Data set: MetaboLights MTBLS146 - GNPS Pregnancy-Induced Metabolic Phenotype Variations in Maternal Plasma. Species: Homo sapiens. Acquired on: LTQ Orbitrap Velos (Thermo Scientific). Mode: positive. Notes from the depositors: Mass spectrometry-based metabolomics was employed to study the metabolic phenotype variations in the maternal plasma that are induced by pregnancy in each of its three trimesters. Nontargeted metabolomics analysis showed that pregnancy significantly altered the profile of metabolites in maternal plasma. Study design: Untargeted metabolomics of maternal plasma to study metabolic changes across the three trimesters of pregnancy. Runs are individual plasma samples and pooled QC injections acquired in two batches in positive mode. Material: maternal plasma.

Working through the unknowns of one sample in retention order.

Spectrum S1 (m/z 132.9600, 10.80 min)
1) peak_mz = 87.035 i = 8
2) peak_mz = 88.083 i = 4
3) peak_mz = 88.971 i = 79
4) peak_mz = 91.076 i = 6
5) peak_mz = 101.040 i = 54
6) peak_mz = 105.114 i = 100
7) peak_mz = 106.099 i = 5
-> Reads as inorganic or metal-containing ion. A better scan would help confirm this.

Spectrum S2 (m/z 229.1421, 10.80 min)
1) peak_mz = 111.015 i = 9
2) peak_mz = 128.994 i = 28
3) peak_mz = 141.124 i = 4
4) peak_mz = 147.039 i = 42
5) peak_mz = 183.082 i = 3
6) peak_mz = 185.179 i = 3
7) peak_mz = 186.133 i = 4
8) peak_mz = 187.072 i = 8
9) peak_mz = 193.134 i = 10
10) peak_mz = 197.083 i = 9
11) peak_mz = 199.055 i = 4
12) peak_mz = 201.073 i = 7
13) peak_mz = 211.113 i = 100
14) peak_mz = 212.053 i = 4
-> Tentative composition C12H21O4+. A better scan would help confirm this. Some main peaks are unassigned, so the spectrum may be mixed.

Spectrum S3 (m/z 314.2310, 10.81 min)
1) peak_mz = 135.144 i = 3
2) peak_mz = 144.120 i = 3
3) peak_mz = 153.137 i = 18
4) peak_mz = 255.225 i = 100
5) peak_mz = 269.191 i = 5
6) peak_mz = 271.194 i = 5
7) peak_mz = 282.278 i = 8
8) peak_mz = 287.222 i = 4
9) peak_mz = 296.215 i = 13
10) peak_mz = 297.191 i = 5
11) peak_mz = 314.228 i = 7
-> Tentative composition C17H32NO4+. A better scan would help confirm this. Some main peaks are unassigned, so the spectrum may be mixed.

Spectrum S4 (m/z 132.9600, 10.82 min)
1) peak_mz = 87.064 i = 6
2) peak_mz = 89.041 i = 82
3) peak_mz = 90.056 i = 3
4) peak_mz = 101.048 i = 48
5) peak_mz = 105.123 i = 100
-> Reads as inorganic or metal-containing ion. A better scan would help confirm this.

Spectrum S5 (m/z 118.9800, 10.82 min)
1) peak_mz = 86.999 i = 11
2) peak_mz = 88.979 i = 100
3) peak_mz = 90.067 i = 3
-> Reads as inorganic or metal-containing ion. A better scan would help confirm this.

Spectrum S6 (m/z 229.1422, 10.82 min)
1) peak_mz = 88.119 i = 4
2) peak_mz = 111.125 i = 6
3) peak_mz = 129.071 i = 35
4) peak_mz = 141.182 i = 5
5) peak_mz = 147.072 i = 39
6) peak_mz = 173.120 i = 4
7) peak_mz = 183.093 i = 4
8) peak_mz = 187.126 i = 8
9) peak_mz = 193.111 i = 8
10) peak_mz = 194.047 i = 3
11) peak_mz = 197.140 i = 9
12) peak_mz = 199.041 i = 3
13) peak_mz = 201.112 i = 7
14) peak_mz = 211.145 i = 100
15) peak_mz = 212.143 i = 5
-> Tentative composition C12H21O4+. A better scan would help confirm this. Some main peaks are unassigned, so the spectrum may be mixed.

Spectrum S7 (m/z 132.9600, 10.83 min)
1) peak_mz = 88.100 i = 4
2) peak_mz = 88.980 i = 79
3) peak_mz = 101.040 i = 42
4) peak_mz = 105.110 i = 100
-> Reads as inorganic or metal-containing ion. A better scan would help confirm this.

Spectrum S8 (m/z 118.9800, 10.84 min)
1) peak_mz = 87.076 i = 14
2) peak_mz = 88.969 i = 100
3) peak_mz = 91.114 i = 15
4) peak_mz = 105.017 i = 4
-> Reads as inorganic or metal-containing ion. A better scan would help confirm this.
